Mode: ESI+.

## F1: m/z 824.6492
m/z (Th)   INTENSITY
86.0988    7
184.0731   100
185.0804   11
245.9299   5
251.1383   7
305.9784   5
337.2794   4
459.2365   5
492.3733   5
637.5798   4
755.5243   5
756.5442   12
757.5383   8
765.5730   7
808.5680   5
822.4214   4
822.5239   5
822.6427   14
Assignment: Likely formula C48H90NO7P ([M+H]+, ion C48H91NO7P+). RT = 11.5 min.
Peaks:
185.0804 = C9H13O4+
251.1383 = C11H24O4P+
765.5730 = C45H82O7P+ (C3H9N lost)

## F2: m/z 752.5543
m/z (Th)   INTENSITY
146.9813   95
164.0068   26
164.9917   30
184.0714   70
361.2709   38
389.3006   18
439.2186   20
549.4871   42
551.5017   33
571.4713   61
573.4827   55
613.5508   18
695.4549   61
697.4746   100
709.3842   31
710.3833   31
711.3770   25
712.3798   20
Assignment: Composition C43H79NO7P+; not identified further. This scan alone may not settle the call. RT = 11.6 min

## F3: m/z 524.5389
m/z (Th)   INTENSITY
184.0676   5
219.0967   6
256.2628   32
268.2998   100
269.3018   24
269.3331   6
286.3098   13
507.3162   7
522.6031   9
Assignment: Likely formula C34H69NO2 ([M+H]+, ion C34H70NO2+). RT = 11.5 min.
Peaks:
256.2628 = C16H34NO+
268.2998 = C18H38N+
286.3098 = C18H40NO+

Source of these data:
Species: Homo sapiens
Acquired on: maXis
Preparation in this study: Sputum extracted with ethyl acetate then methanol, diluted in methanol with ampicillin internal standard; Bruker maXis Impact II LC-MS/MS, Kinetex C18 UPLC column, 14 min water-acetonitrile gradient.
Sample metadata: material: sputum; clinical group: cystic fibrosis; extract: ethyl acetate and methanol; method: Bruker maXis Impact II, C18 reversed-phase LC-MS/MS
Study: Longitudinal CF Sputum Samples
MassIVE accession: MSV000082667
